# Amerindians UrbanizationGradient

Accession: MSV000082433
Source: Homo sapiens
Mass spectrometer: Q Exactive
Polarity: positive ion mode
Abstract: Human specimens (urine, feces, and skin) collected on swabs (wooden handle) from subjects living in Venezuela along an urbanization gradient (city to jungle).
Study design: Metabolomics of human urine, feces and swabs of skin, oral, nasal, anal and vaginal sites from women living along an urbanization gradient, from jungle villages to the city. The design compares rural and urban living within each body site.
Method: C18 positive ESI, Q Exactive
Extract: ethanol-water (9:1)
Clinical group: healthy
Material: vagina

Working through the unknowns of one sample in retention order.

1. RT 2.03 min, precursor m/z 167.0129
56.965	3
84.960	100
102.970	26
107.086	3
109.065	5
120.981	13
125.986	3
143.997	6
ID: Reads as inorganic or metal-containing ion. Confidence 0.80.

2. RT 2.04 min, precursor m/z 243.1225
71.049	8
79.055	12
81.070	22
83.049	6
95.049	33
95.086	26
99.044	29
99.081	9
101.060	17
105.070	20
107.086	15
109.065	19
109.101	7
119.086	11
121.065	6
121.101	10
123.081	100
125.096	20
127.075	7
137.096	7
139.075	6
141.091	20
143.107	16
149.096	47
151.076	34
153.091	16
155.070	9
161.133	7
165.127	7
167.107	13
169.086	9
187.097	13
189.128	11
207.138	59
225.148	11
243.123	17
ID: Losses from the precursor: C6H10O5 to 81.070. Main product ions: 151.076 C9H11O2+, 149.096 C10H13O+, 123.081 C8H11O+. C12H19O5+; most likely C12H18O5 as [M+H]+. No structure assigned. Confidence 0.87.

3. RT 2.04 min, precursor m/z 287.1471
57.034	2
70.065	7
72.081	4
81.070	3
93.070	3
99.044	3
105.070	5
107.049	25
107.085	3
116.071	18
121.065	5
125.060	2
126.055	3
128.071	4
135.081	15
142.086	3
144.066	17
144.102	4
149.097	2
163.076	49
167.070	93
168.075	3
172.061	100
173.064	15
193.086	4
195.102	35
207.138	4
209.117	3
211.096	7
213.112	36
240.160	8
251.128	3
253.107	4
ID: Fragments: 213.112 C11H17O4+, 167.070 C9H11O3+. C14H23O6+; most likely C14H22O6 as [M+H]+. No structure assigned. Confidence 0.80.
Candidates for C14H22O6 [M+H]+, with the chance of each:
- COc1cc(CCCO)cc(OC)c1OC(CO)CO: 0.29
- something else: 0.71

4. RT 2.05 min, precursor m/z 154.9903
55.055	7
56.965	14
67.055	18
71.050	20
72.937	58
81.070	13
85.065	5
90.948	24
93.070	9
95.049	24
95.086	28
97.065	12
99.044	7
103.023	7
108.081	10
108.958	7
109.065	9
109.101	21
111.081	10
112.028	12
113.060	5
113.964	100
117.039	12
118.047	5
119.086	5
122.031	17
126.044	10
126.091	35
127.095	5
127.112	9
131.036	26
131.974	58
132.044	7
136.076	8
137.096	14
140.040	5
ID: Likely iron adduct ion: FeC4H7N2O+. A better scan would help confirm this. Confidence 0.93.

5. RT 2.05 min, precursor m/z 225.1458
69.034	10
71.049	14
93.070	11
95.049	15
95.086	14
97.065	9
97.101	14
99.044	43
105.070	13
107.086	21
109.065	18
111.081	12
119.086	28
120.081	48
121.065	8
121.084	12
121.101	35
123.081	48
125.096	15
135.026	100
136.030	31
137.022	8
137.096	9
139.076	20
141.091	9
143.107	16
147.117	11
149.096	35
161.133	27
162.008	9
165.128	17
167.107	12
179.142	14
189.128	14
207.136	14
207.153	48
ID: Losses from the precursor: H2O to 207.136. By mass alone: 97.101 C7H13+, 71.049 C4H7O+.

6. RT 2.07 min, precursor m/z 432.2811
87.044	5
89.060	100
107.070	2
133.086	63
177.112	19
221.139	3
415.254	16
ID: Losses from the precursor: NH3 to 415.254. Main product ions: 133.086 C6H13O3+, 89.060 C4H9O2+. Likely Nonaethylene glycol, OCCOCCOCCOCCOCCOCCOCCOCCOCCO (C18H38O10, [M+NH4]+). Class: Organooxygen compounds. Confidence 0.88.
Candidates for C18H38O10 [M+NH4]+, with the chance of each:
- Nonaethylene glycol, OCCOCCOCCOCCOCCOCCOCCOCCOCCO: 0.88
- something else: 0.12

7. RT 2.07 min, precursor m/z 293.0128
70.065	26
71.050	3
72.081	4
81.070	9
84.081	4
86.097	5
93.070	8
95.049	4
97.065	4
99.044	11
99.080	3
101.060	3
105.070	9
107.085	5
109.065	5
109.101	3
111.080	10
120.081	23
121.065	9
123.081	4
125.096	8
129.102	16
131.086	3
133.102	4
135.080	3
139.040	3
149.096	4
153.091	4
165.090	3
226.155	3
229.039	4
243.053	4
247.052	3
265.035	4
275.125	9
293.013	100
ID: Likely sulfamethizole, Cc1nnc(NS(=O)(=O)c2ccc(N)cc2)s1 (C9H10N4O2S2, [M+Na]+). Another ion of the same compound would help confirm this. Confidence 0.80.

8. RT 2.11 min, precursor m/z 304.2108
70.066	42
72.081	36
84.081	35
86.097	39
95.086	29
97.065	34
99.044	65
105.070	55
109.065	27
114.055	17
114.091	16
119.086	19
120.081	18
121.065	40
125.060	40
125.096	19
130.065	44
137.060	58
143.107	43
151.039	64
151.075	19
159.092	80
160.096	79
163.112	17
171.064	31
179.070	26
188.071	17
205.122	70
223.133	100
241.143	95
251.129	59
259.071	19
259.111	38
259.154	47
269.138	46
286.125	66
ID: Losses from the precursor: C2H7N to 259.154. A weak lead: CAR 8:0;O, C15H29NO5, [M+H]+. A better scan would help confirm this. Confidence 0.56.

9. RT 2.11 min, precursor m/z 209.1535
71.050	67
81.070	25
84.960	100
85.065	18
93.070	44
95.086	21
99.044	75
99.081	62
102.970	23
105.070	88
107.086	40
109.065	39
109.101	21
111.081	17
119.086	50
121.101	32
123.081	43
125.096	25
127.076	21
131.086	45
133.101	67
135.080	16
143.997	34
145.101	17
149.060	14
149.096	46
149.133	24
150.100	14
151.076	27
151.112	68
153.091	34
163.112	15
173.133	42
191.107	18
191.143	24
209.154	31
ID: Losses from the precursor: H2O to 191.143, 2 H2O to 173.133, C4H8 to 153.091, C2H4O2 to 149.133. Fragments: 151.112 C10H15O+, 105.070 C8H9+, 99.044 C5H7O2+. C13H21O2+; most likely C13H20O2 as [M+H]+. No structure assigned. Confidence 0.79.
Candidates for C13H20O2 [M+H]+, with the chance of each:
- CC(=O)C=CC12OC1(C)CCCC2(C)C: 0.10
- CC(=O)C=CC1C(C)=CC(O)CC1(C)C: 0.06
- something else: 0.84

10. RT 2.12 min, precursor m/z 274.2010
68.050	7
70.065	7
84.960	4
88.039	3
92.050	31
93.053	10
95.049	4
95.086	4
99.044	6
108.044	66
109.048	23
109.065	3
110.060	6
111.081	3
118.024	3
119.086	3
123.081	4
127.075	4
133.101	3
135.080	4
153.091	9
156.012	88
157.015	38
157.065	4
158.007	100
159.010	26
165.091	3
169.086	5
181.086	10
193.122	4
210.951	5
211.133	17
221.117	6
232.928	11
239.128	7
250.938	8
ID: Best ion formula, uncertain: C14H28NO4+. A better scan would help confirm this. Much of the strong signal is not assigned to this ion.

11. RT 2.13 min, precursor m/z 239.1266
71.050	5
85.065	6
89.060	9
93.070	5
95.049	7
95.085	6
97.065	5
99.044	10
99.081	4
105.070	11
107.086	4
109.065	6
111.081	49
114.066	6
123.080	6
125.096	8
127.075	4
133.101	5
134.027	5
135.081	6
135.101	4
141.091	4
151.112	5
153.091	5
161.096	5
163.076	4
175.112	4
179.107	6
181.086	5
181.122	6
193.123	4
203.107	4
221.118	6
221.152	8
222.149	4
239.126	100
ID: Ranked ion formulas (unconfirmed): C13H19O4+ (91% of fragment height). Top candidate: [M+H]+ of C13H18O4. Assuming C13H19O4+: peaks explained: 111.081 C7H11O+, 105.070 C8H9+, 99.044 C5H7O2+, 89.060 C4H9O2+.

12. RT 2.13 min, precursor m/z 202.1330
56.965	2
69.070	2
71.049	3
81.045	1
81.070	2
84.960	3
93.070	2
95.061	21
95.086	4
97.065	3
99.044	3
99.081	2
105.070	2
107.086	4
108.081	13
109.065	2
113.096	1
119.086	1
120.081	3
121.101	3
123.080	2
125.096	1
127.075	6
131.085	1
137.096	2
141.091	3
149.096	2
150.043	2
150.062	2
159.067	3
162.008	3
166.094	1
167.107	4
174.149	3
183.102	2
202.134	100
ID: By mass alone: 120.081 C8H10N+, 108.081 C7H10N+, 107.086 C8H11+, 105.070 C8H9+, 95.086 C7H11+, 95.061 C5H7N2+, 93.070 C7H9+, 81.070 C6H9+.

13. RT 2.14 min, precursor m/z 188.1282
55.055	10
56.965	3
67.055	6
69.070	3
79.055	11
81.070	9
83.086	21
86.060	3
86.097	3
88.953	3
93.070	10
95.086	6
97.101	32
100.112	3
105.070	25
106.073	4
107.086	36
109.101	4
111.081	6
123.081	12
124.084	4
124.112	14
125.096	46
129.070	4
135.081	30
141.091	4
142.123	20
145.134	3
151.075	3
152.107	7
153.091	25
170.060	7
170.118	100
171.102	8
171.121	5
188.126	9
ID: Losses from the precursor: H2O to 170.118, H2O + NH3 to 153.091, CH2O2 to 142.123, CH2O2 + H2O to 124.112. Fragments: 170.118 C9H16NO2+, 125.096 C8H13O+, 107.086 C8H11+. Tentatively 9-amino-9-oxononanoic acid, NC(=O)CCCCCCCC(=O)O (C9H17NO3, [M+H]+). Class: Fatty Acyls. Confidence 0.51.
Candidates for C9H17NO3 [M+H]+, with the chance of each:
- 9-amino-9-oxononanoic acid, NC(=O)CCCCCCCC(=O)O: 0.51
- 8-amino-7-oxononanoic acid, CC(N)C(=O)CCCCCC(=O)O: 0.07
- 8-amino-2-methyl-8-oxooctanoic acid, CC(CCCCCC(N)=O)C(=O)O: 0.05
- something else: 0.37

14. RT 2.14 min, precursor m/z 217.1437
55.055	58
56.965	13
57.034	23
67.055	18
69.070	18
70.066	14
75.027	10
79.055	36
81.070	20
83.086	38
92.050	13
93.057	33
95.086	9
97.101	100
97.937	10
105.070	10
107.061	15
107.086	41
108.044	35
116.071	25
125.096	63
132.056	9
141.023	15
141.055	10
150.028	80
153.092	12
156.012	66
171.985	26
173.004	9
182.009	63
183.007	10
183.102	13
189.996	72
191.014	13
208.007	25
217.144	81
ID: By mass alone: 107.061 C6H7N2+, 97.101 C7H13+, 83.086 C6H11+, 81.070 C6H9+, 69.070 C5H9+, 67.055 C5H7+, 57.034 C3H5O+, 55.055 C4H7+.

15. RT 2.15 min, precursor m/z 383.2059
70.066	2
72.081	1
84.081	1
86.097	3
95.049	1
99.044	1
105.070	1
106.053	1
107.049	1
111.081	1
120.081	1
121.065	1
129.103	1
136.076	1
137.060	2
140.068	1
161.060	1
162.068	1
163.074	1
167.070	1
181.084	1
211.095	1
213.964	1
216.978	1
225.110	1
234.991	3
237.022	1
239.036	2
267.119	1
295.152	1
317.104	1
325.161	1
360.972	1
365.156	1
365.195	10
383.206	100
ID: Losses from the precursor: H2O to 365.195. By mass alone: 129.103 C6H13N2O+, 120.081 C8H10N+, 111.081 C7H11O+, 105.070 C8H9+, 86.097 C5H12N+, 84.081 C5H10N+, 72.081 C4H10N+, 70.066 C4H8N+. Often a marker: 86.097 (leucine or isoleucine immonium), 70.066 (proline immonium); isomers are possible.

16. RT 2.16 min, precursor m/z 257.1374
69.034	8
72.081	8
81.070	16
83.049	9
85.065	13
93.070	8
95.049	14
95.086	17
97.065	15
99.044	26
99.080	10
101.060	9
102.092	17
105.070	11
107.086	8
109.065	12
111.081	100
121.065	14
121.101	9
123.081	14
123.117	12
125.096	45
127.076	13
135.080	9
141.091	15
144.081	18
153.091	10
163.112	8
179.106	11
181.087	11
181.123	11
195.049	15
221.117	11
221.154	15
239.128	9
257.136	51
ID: Losses from the precursor: 2 H2O to 221.117, C5H8O4 to 125.096, C6H10O4 to 111.081, C6H10O5 to 95.086. By mass alone: 144.081 C10H10N+, 127.076 C7H11O2+, 123.081 C8H11O+, 121.065 C8H9O+, 102.092 C5H12NO+, 97.065 C6H9O+, 95.086 C7H11+, 81.070 C6H9+.
